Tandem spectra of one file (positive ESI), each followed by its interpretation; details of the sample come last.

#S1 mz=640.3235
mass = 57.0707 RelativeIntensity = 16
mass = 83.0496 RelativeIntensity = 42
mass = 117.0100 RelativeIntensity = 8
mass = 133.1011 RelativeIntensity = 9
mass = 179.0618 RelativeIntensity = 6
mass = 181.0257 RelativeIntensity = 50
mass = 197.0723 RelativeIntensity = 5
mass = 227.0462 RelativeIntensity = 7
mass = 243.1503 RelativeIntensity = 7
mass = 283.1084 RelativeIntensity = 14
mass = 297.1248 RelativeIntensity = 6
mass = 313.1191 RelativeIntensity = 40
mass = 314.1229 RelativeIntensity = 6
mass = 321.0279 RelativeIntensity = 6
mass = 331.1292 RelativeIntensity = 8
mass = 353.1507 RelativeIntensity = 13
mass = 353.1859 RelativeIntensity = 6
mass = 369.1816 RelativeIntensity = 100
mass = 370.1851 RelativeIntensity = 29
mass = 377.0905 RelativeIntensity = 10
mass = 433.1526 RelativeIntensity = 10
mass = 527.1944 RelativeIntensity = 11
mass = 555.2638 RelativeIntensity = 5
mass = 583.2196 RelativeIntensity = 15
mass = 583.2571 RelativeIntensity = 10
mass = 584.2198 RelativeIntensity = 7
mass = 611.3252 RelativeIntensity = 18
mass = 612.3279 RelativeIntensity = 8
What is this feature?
Low-mass fragments fit 133.1011 C10H13+, 83.0496 C5H7O+. RT = 11.5 min Energy setting: 30.

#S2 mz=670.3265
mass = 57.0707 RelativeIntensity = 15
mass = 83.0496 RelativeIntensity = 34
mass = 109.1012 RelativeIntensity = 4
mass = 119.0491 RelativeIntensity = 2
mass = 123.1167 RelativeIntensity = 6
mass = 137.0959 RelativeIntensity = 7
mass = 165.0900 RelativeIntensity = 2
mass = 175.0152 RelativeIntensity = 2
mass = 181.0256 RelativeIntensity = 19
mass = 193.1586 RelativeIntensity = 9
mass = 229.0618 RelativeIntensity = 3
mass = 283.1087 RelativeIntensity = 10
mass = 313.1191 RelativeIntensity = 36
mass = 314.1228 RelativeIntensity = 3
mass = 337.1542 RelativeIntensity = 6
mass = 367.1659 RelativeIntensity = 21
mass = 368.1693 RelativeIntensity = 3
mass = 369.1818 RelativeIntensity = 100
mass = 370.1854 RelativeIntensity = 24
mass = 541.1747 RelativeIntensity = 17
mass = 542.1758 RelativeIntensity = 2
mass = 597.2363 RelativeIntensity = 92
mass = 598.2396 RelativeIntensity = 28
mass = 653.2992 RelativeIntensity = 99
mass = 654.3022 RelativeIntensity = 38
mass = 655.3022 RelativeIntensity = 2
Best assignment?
C33H54NO9P2+; most likely C33H50O9P2 as [M+NH4]+. No structure assigned. RT = 11.5 min Energy setting: 30.

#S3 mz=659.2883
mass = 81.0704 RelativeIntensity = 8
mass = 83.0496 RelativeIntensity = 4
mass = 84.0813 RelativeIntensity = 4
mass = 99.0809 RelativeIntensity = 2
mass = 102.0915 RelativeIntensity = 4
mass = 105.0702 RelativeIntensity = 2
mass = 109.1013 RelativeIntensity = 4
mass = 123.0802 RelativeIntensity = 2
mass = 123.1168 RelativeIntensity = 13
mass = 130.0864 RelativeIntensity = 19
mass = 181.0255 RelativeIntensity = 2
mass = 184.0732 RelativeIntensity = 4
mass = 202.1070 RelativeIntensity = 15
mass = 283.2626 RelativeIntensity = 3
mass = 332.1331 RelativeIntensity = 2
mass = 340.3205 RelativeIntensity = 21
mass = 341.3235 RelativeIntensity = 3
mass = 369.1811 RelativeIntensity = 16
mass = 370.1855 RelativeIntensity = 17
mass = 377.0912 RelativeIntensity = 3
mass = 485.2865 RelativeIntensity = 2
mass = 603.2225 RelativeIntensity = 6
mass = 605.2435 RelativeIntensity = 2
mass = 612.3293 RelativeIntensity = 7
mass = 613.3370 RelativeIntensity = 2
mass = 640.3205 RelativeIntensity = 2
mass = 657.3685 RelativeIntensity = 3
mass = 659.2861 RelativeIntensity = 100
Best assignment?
Low-mass fragments fit 130.0864 C6H12NO2+, 109.1013 C8H13+, 105.0702 C8H9+, 102.0915 C5H12NO+, 99.0809 C6H11O+, 84.0813 C5H10N+, 83.0496 C5H7O+, 81.0704 C6H9+. RT = 11.5 min Energy setting: 30.

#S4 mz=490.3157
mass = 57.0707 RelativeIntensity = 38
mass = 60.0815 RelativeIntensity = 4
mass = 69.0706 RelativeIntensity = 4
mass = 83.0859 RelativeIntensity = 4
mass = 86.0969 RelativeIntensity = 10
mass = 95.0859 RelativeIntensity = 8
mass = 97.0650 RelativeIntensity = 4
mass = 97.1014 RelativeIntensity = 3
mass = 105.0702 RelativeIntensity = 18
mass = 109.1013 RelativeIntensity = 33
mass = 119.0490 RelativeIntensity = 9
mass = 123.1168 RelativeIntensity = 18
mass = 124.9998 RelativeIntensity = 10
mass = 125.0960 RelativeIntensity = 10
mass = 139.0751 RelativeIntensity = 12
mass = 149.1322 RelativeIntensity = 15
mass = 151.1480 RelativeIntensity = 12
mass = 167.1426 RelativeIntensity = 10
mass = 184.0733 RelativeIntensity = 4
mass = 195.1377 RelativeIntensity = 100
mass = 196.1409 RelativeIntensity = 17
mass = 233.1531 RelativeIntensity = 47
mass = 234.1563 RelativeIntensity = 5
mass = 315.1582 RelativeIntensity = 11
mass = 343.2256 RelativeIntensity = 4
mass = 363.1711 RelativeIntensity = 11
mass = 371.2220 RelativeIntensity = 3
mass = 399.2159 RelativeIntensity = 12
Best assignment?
Best ion formula, uncertain: C28H44NO6+. Confidence 0.59. RT = 11.5 min Energy setting: 30.
Peak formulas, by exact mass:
- 233.1531 C15H21O2+
- 195.1377 C12H19O2+
- 167.1426 C11H19O+
- 151.1480 C11H19+
- 149.1322 C11H17+
- 139.0751 C8H11O2+
- 125.0960 C8H13O+
- 119.0490 C8H7O+
- 109.1013 C8H13+
- 105.0702 C8H9+
- 95.0859 C7H11+
- 86.0969 C5H12N+
- 69.0706 C5H9+
- 60.0815 C3H10N+
- 57.0707 C4H9+

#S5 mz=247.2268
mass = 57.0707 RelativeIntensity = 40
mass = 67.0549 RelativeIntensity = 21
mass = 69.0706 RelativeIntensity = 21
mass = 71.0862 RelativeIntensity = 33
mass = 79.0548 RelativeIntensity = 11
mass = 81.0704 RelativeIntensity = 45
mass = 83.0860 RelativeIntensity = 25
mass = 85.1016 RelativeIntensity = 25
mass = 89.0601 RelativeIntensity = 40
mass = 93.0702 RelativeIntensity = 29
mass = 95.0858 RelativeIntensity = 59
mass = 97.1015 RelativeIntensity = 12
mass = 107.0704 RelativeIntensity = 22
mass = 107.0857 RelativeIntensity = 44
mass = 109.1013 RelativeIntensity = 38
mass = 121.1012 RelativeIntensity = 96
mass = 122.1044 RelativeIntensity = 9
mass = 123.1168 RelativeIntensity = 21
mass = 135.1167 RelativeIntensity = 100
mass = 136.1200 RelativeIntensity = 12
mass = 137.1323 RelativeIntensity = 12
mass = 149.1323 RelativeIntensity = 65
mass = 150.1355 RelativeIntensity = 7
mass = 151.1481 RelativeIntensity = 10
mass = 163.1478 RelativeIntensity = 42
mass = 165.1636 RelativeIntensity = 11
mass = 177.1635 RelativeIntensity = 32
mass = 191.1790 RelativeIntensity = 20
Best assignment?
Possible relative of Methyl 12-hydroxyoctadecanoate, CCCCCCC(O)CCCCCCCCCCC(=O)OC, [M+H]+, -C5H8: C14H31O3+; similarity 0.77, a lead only. Formula candidates: C14H31O3+ 0.86. If right, neutral C14H30O3, [M+H]+. If C14H31O3+: fragments: 177.1635 C13H21+, 165.1636 C12H21+, 163.1478 C12H19+, 151.1481 C11H19+, 149.1323 C11H17+, 135.1167 C10H15+, 121.1012 C9H13+, 109.1013 C8H13+, 107.0857 C8H11+, 107.0704 C4H11O3+, 97.1015 C7H13+, 95.0858 C7H11+, 93.0702 C7H9+, 85.1016 C6H13+, 83.0860 C6H11+, 81.0704 C6H9+, 79.0548 C6H7+, 71.0862 C5H11+, 69.0706 C5H9+, 67.0549 C5H7+, 57.0707 C4H9+. The spectrum may be mixed. RT = 11.5 min Energy setting: 30.

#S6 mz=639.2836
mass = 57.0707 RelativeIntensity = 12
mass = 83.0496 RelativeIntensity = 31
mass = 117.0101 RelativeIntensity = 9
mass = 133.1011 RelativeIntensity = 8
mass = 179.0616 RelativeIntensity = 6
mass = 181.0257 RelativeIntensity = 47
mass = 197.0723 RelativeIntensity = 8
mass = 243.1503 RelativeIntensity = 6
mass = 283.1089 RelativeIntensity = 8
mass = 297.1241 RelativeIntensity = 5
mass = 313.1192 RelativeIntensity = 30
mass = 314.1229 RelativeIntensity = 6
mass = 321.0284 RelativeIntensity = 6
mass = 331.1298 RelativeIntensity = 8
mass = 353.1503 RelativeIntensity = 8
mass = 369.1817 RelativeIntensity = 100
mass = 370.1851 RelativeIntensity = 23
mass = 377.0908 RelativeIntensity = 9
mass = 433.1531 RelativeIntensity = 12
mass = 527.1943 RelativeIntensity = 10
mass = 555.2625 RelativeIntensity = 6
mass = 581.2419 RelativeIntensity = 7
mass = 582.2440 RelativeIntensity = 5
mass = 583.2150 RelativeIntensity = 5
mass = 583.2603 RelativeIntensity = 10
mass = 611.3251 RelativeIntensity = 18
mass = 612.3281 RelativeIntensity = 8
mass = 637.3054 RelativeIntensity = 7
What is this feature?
Low-mass fragments fit 133.1011 C10H13+, 83.0496 C5H7O+. The spectrum may be mixed. RT = 11.5 min Energy setting: 30.

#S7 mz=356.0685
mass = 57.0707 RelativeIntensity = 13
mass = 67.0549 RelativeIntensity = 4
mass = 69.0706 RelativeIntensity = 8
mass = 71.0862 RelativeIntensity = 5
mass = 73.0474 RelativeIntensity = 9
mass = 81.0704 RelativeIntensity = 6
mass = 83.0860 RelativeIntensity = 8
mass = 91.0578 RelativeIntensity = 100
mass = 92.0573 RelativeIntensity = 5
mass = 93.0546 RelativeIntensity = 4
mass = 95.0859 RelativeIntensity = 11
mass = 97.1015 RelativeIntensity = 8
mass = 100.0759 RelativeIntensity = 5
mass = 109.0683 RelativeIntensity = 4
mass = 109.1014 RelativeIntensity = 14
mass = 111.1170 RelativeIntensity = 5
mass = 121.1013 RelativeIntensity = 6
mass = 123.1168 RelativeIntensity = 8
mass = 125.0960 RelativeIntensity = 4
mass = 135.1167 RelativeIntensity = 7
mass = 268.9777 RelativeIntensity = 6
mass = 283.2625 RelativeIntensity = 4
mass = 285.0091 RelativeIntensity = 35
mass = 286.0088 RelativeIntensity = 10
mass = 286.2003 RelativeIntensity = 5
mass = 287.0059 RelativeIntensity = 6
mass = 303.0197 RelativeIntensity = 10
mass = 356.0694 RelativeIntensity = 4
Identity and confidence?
Low-mass fragments fit 135.1167 C10H15+, 121.1013 C9H13+, 111.1170 C8H15+, 109.1014 C8H13+, 100.0759 C5H10NO+, 97.1015 C7H13+, 95.0859 C7H11+, 83.0860 C6H11+, 81.0704 C6H9+, 69.0706 C5H9+. RT = 11.5 min Energy setting: 30.

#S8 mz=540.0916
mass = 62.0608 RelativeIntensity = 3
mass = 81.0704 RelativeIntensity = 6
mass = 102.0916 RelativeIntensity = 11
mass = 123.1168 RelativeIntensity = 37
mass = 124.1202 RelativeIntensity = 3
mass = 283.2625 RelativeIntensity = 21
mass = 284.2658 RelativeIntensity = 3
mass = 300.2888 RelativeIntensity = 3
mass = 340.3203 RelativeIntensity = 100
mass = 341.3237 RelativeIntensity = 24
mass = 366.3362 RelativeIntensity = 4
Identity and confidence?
Low-mass fragments fit 102.0916 C5H12NO+, 81.0704 C6H9+. The spectrum may be mixed. RT = 11.5 min Energy setting: 30.

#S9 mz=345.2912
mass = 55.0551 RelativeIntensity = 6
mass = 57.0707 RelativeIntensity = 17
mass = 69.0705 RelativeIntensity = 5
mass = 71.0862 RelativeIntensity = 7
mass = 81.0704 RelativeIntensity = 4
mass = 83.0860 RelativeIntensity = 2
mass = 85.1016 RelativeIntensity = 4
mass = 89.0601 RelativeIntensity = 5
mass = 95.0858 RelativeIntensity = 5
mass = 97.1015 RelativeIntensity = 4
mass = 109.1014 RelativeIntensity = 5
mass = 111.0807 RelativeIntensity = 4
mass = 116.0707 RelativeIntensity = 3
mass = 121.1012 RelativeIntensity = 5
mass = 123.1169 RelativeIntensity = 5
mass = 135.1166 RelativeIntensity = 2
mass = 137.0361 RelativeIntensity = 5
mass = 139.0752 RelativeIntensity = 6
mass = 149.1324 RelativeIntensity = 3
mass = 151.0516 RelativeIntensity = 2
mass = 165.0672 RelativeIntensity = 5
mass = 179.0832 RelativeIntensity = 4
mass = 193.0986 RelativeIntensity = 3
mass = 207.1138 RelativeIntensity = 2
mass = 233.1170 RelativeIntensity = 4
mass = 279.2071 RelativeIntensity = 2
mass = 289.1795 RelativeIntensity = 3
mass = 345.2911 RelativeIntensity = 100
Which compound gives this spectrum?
Low-mass fragments fit 149.1324 C11H17+, 135.1166 C10H15+, 121.1012 C9H13+, 116.0707 C5H10NO2+, 111.0807 C7H11O+, 109.1014 C8H13+, 97.1015 C7H13+, 95.0858 C7H11+, 89.0601 C4H9O2+, 85.1016 C6H13+, 83.0860 C6H11+, 81.0704 C6H9+, 71.0862 C5H11+, 69.0705 C5H9+. RT = 11.5 min Energy setting: 30.

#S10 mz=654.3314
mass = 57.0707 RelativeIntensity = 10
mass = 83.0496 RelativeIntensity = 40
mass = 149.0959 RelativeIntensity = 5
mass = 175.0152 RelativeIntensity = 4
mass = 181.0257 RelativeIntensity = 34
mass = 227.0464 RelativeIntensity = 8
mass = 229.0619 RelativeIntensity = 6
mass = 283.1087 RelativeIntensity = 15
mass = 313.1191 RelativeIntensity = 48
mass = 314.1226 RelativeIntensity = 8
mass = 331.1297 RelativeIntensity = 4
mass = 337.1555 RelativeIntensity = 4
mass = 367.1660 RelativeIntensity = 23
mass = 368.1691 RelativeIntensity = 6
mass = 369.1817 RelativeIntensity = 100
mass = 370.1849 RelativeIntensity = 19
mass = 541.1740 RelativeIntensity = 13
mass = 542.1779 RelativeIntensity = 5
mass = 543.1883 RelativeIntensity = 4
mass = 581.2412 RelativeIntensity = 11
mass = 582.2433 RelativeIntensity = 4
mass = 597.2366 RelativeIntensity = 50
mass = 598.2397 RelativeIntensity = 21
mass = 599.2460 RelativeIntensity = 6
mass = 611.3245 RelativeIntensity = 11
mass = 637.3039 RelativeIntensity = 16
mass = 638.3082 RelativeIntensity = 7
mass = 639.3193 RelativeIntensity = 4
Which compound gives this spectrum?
Best ion formula, uncertain: C33H54NO8P2+. The call may need more than this one scan. The spectrum may be mixed. RT = 11.5 min Energy setting: 30.

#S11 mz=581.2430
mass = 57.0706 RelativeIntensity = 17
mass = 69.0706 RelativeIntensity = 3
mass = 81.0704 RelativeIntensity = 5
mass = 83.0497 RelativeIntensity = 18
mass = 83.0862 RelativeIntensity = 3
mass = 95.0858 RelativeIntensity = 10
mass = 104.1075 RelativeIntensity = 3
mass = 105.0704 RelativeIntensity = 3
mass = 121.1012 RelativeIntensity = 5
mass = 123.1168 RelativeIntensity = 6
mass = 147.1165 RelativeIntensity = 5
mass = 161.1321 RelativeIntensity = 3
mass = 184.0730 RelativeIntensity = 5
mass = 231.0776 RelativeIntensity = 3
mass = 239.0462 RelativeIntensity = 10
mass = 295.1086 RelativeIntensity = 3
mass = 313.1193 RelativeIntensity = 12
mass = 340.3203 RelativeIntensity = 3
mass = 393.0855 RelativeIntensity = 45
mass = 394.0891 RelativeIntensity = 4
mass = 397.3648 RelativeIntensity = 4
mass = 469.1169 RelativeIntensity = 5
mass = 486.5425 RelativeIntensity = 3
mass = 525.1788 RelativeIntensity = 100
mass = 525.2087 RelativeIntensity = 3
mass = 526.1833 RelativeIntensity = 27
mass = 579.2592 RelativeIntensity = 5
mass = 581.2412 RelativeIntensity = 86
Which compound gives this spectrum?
Low-mass fragments fit 95.0858 C7H11+, 83.0497 C5H7O+. RT = 11.5 min Energy setting: 30.

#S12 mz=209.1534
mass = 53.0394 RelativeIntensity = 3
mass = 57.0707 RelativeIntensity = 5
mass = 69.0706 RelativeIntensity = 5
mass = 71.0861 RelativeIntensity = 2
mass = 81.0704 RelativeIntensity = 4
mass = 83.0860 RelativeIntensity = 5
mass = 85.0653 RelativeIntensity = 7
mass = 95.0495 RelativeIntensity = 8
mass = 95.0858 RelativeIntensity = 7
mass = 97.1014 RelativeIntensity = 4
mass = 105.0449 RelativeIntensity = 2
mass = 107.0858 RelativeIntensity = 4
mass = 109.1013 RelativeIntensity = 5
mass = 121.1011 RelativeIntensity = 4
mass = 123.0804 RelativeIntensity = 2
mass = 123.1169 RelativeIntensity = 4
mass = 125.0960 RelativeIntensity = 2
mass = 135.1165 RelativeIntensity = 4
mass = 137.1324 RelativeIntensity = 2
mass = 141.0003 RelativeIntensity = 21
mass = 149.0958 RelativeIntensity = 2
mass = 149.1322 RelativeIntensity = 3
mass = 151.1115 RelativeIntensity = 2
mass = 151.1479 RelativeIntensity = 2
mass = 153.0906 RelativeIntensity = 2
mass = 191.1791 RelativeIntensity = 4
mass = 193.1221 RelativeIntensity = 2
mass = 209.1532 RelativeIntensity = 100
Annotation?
C13H21O2+; most likely C13H20O2 as [M+H]+. No structure assigned. Confidence 0.85. RT = 11.5 min Energy setting: 30.
Peak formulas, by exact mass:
- 209.1532 C13H21O2+ precursor
- 193.1221 C12H17O2+ (CH4 lost)
- 153.0906 C9H13O2+ (C4H8 lost)
- 151.1479 C11H19+ (C2H2O2 lost)
- 151.1115 C10H15O+ (C3H6O lost)
- 149.1322 C11H17+ (C2H4O2 lost)
- 149.0958 C10H13O+ (C3H8O lost)
- 137.1324 C10H17+ (C3H4O2 lost)
- 135.1165 C10H15+ (C3H6O2 lost)
- 125.0960 C8H13O+ (C5H8O lost)
- 123.0804 C8H11O+ (C5H10O lost)
- 121.1011 C9H13+ (C4H8O2 lost)
- 109.1013 C8H13+ (C5H8O2 lost)
- 107.0858 C8H11+ (C5H10O2 lost)
- 97.1014 C7H13+ (C6H8O2 lost)
- 95.0858 C7H11+ (C6H10O2 lost)
- 95.0495 C6H7O+ (C7H14O lost)
- 85.0653 C5H9O+ (C8H12O lost)
- 83.0860 C6H11+ (C7H10O2 lost)
- 81.0704 C6H9+ (C7H12O2 lost)
- 71.0861 C5H11+ (C8H10O2 lost)
- 69.0706 C5H9+ (C8H12O2 lost)
- 57.0707 C4H9+ (C9H12O2 lost)
- 53.0394 C4H5+ (C9H16O2 lost)

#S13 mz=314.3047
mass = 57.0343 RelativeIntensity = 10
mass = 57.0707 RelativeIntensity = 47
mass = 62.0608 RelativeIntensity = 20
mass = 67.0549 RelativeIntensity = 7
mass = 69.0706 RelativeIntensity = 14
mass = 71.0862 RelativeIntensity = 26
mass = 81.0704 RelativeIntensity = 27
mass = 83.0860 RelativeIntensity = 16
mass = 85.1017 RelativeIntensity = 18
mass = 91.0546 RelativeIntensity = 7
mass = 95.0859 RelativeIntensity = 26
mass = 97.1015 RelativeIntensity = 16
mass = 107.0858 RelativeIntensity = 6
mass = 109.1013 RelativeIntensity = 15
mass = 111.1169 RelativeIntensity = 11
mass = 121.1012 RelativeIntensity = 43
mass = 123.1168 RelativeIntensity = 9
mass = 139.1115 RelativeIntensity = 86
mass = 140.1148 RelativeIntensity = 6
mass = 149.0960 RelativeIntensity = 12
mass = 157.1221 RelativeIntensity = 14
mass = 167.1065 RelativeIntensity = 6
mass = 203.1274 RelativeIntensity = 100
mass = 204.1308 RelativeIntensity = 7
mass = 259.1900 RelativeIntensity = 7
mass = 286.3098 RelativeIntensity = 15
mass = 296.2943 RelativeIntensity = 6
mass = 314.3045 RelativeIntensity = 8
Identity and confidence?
Best ion formula, uncertain: C19H40NO2+. Confidence 0.63. RT = 11.5 min Energy setting: 30.
Peak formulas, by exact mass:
- 314.3045 C19H40NO2+ precursor
- 296.2943 C19H38NO+ (H2O lost)
- 157.1221 C9H17O2+ (C10H23N lost)
- 139.1115 C9H15O+ (C10H25NO lost)
- 121.1012 C9H13+ (C10H27NO2 lost)
- 111.1169 C8H15+
- 109.1013 C8H13+
- 107.0858 C8H11+
- 97.1015 C7H13+
- 95.0859 C7H11+
- 91.0546 C7H7+
- 85.1017 C6H13+
- 83.0860 C6H11+
- 81.0704 C6H9+
- 71.0862 C5H11+
- 69.0706 C5H9+
- 67.0549 C5H7+
- 62.0608 C2H8NO+
- 57.0707 C4H9+
- 57.0343 C3H5O+

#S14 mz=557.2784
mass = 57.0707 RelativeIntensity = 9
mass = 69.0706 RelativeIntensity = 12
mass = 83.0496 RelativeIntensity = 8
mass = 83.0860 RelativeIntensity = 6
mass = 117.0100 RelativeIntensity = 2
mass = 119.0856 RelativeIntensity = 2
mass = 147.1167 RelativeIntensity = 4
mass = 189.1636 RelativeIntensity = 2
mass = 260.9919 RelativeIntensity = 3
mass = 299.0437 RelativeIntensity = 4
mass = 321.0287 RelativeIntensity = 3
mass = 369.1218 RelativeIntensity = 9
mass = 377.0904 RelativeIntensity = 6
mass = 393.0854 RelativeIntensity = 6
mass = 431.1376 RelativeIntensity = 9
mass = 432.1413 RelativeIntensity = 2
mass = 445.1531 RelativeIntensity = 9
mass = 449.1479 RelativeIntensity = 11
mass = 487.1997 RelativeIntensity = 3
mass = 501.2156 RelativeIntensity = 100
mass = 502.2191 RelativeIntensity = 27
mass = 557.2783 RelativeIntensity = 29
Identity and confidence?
Formula candidates: C28H45O9S+ 0.10. Precursor loses C4H8 to 501.2156. Low-mass fragments fit 83.0860 C6H11+, 83.0496 C5H7O+, 69.0706 C5H9+. RT = 11.5 min Energy setting: 30.

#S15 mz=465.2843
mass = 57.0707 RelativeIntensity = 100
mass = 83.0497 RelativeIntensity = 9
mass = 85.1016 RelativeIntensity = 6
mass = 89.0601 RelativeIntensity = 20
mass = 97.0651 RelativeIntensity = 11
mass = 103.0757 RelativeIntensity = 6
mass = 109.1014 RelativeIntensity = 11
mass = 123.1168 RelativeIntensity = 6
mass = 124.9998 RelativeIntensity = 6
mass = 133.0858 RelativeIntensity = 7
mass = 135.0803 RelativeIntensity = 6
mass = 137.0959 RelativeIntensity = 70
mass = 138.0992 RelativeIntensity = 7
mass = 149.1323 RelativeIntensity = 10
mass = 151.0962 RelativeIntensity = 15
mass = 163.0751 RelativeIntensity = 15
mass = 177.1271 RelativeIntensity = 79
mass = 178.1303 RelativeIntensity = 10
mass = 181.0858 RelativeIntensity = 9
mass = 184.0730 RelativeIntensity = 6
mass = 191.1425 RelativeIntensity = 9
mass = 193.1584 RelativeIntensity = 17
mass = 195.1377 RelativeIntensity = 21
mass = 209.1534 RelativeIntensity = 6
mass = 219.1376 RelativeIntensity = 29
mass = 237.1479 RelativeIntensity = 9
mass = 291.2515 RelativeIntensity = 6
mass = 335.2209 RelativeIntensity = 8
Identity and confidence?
Low-mass fragments fit 149.1323 C11H17+, 135.0803 C9H11O+, 133.0858 C6H13O3+, 109.1014 C8H13+, 103.0757 C5H11O2+, 97.0651 C6H9O+, 89.0601 C4H9O2+, 85.1016 C6H13+, 83.0497 C5H7O+. RT = 11.5 min Energy setting: 30.

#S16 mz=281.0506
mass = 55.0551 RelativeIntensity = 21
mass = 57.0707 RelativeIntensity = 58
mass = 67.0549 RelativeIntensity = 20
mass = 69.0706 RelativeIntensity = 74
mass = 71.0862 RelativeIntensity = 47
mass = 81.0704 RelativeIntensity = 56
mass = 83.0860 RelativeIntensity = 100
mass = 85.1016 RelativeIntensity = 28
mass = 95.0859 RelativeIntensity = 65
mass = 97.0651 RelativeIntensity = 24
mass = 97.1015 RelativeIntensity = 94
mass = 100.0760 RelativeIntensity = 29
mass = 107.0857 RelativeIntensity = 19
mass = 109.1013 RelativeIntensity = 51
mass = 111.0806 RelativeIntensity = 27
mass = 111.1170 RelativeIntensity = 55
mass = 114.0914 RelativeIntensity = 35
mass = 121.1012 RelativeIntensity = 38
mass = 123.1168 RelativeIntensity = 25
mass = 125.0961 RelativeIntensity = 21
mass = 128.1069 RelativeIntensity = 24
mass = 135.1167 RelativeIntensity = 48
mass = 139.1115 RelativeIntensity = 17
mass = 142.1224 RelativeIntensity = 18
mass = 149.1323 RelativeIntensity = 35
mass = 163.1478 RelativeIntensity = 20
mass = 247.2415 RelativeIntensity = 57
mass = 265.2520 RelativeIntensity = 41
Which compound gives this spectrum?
Low-mass fragments fit 71.0862 C5H11+, 69.0706 C5H9+, 67.0549 C5H7+. The spectrum may be mixed. RT = 11.5 min Energy setting: 30.

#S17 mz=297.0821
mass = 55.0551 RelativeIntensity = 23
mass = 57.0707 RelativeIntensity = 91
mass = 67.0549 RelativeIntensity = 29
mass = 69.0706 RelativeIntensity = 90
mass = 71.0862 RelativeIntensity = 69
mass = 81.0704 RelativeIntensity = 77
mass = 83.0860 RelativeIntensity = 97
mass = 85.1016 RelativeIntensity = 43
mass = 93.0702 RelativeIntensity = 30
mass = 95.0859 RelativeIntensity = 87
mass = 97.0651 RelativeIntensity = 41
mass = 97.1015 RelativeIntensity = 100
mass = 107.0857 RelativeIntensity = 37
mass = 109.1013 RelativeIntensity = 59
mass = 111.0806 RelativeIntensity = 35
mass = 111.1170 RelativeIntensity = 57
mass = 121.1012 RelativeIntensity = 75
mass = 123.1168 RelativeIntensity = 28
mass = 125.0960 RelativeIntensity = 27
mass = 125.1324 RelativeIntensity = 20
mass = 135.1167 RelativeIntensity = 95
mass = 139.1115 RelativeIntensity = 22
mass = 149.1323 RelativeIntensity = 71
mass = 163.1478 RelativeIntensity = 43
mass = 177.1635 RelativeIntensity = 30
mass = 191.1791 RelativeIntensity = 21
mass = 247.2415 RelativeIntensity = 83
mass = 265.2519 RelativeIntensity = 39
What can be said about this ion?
Low-mass fragments fit 97.0651 C6H9O+, 95.0859 C7H11+, 93.0702 C7H9+, 85.1016 C6H13+, 83.0860 C6H11+, 81.0704 C6H9+, 71.0862 C5H11+, 69.0706 C5H9+, 67.0549 C5H7+. The spectrum may be mixed. RT = 11.5 min Energy setting: 30.

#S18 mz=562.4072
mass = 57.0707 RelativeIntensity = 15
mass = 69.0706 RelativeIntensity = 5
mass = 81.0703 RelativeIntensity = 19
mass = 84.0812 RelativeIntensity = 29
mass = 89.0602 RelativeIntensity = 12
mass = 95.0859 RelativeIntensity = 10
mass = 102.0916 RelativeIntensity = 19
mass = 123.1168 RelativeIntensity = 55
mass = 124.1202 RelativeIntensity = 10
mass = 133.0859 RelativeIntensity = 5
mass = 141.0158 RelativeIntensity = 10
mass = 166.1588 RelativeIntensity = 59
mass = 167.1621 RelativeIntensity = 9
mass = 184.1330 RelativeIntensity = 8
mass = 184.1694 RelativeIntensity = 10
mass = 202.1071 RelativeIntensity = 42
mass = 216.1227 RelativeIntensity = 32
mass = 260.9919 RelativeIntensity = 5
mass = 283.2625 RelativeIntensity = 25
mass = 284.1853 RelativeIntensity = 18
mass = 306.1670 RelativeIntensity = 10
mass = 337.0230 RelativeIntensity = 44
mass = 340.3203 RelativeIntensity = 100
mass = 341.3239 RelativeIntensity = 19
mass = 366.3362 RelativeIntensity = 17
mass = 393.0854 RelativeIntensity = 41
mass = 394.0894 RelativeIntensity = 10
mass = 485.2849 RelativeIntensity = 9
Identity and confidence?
C31H57NNaO6+; most likely C31H57NO6 as [M+Na]+. No structure assigned. Likely class: Fatty Acyls. Another ion of the same compound would help confirm this. Confidence 0.76. RT = 11.5 min Energy setting: 30.
Peak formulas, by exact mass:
- 340.3203 C21H42NO2+
- 306.1670 C15H25NNaO4+
- 284.1853 C15H26NO4+
- 216.1227 C10H18NO4+
- 202.1071 C9H16NO4+
- 184.1694 C11H22NO+
- 184.1330 C10H18NO2+
- 166.1588 C11H20N+
- 141.0158 C4H6NaO4+
- 102.0916 C5H12NO+
- 95.0859 C7H11+
- 84.0812 C5H10N+
- 81.0703 C6H9+
- 69.0706 C5H9+
- 57.0707 C4H9+

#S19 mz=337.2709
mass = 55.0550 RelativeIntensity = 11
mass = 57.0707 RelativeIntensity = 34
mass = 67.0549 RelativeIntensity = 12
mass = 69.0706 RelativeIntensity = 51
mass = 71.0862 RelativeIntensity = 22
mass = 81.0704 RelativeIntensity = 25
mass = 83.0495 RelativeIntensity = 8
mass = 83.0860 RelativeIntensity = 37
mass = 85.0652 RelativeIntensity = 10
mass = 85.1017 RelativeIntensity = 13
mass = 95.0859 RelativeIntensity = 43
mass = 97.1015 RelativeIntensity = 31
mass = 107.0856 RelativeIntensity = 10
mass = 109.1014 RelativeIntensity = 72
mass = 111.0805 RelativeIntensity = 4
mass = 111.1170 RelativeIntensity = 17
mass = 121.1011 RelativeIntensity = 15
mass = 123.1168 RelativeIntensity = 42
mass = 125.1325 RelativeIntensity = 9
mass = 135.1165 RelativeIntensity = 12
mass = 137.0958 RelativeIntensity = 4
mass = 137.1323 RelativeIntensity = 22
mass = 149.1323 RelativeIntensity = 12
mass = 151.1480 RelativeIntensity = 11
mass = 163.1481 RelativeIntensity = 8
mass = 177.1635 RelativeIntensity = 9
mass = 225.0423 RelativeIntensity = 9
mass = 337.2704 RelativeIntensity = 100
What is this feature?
Formula candidates: C19H38NaO3+ 0.13. Low-mass fragments fit 137.1323 C10H17+, 135.1165 C10H15+, 125.1325 C9H17+, 121.1011 C9H13+, 111.1170 C8H15+, 111.0805 C7H11O+, 109.1014 C8H13+, 107.0856 C8H11+, 97.1015 C7H13+, 95.0859 C7H11+, 85.1017 C6H13+, 85.0652 C5H9O+, 83.0860 C6H11+, 83.0495 C5H7O+, 81.0704 C6H9+, 71.0862 C5H11+, 69.0706 C5H9+, 67.0549 C5H7+. RT = 11.6 min Energy setting: 30.

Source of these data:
Source: Cricetulus griseus
MS platform: Thermo Q Exactive Orbitrap
Run details: extract: acidified chloroform/methanol (1:2); material: Golgi membrane from CHO cells; chromatography: Reversed phase; ACQUITY BEH C8 column (2.1 × 100 mm, 1.7 µm); Golgi membrane sample
Data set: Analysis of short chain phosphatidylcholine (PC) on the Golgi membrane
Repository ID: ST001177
